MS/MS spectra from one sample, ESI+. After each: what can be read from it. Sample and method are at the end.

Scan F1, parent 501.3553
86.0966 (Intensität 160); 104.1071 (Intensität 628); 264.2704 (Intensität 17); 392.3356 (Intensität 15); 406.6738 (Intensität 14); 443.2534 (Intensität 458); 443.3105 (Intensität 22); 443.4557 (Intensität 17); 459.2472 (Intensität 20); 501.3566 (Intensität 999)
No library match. Formula: undetermined. Fragments with one fitting formula: 104.1071 C5H14NO+, 86.0966 C5H12N+. tR 6.5 min.

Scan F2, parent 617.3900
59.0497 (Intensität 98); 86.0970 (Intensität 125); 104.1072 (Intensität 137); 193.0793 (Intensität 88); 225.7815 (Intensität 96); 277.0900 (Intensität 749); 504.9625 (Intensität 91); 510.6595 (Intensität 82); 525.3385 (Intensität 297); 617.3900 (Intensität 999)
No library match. Formula: undetermined. Fragments with one fitting formula: 104.1072 C5H14NO+, 86.0970 C5H12N+, 59.0497 C3H7O+. tR 6.3 min.

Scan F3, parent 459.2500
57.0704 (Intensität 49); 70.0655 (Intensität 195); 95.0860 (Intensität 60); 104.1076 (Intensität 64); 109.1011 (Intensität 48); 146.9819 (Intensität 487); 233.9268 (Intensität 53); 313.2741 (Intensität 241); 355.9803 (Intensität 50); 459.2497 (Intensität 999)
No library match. Formula: undetermined. Fragments with one fitting formula: 104.1076 C5H14NO+, 95.0860 C7H11+, 70.0655 C4H8N+. tR 6.3 min.

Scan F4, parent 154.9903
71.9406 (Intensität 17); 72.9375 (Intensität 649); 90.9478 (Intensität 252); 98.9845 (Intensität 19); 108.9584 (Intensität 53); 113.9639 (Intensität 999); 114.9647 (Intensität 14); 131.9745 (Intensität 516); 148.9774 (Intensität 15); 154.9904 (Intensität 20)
Likely inorganic or metal-containing ion. tR 6.3 min.

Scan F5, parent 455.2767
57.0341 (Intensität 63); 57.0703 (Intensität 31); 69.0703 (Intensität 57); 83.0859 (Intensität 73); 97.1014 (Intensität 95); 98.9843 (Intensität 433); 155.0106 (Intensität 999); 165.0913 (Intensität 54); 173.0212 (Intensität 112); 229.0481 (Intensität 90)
Peaks explained: 155.0106 C3H8O5P+, 98.9843 H4O4P+. Tentatively the lipid LPG O-15:1 (C21H43O8P, [M+H]+). tR 6.5 min.

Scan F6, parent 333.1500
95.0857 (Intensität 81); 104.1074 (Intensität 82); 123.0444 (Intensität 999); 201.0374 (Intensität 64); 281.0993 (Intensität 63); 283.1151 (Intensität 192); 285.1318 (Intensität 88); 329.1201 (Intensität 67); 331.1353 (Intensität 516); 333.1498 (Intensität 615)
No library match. Formula: undetermined. Fragments with one fitting formula: 123.0444 C7H7O2+, 104.1074 C5H14NO+, 95.0857 C7H11+. tR 6.3 min.

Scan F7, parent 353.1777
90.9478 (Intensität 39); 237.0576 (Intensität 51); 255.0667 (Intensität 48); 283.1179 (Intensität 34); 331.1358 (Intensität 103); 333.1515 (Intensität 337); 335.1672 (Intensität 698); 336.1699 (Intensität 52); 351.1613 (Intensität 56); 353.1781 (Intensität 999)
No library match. Tentative formulas, best first: C20H22FN4O+ 0.63. The first would be C20H21FN4O as [M+H]+. Under C20H22FN4O+: assigned ions: 335.1672 C20H20FN4+, 237.0576 C13H6FN4+. Neutral losses: H2O to 335.1672. tR 6.4 min.

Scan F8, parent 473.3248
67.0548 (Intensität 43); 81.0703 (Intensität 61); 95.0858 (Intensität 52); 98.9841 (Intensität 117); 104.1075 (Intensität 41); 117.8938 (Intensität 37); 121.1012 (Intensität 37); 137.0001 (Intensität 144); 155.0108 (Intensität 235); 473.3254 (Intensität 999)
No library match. Formula: undetermined. Fragments with one fitting formula: 95.0858 C7H11+, 81.0703 C6H9+, 67.0548 C5H7+. tR 6.5 min.

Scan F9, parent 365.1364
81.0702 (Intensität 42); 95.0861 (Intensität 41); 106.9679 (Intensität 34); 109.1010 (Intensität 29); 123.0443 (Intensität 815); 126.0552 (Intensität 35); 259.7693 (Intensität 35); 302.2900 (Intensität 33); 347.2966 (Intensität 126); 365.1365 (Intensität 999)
Best ion formula, uncertain: C20H22NaO5+. A better scan would help confirm this. tR 6.5 min.

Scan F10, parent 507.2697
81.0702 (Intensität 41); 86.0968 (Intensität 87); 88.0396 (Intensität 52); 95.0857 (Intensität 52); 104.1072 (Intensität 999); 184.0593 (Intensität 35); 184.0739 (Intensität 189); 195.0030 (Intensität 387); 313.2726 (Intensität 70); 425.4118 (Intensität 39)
The ion is C22H45NaO9P+. A better scan would help confirm this. Much of the strong signal is not assigned to this ion. tR 6.5 min.

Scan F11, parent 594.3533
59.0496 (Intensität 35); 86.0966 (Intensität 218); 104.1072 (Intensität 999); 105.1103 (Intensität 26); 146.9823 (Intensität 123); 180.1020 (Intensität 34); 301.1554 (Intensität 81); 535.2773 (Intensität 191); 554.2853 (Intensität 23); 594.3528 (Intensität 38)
Fragment formulas: 104.1072 C5H14NO+, 86.0966 C5H12N+. Tentatively the lipid LPC 22:4 (C30H54NO7P, [M+Na]+). tR 6.5 min.

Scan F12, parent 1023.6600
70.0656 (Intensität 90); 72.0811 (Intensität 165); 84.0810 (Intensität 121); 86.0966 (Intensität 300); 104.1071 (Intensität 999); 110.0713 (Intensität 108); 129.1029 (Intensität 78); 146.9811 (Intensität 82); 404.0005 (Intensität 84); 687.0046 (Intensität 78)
Best ion formula, uncertain: C48H87N12O12+. Another ion of the same compound would help confirm this. tR 6.4 min.

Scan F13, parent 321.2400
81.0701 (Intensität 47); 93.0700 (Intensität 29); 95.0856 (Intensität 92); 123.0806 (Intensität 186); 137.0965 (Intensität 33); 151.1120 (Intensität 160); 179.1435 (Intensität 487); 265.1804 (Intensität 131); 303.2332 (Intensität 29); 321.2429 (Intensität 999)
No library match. Formula: undetermined. Fragments with one fitting formula: 95.0856 C7H11+, 93.0700 C7H9+, 81.0701 C6H9+. tR 6.4 min.

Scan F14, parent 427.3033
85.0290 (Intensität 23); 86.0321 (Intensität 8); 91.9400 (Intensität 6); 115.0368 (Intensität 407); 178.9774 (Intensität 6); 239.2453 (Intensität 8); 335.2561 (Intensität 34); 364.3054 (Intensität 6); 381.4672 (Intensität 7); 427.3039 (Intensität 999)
Fragments: 335.2561 C19H36NaO3+, 115.0368 C3H8NaO3+, 85.0290 C4H5O2+. Best ion formula, uncertain: C22H44NaO6+. tR 6.3 min.

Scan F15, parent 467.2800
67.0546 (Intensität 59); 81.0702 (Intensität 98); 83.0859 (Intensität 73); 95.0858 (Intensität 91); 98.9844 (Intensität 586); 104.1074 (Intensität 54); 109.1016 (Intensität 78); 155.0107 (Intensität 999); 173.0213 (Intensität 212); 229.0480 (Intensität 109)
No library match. Formula: undetermined. Fragments with one fitting formula: 109.1016 C8H13+, 95.0858 C7H11+, 81.0702 C6H9+. tR 6.3 min.

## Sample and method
Species: Mus musculus
Instrument: Q Exactive
Sample: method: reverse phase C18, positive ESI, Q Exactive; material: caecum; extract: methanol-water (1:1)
Title: ABX 3D Mouse Plates 1-16
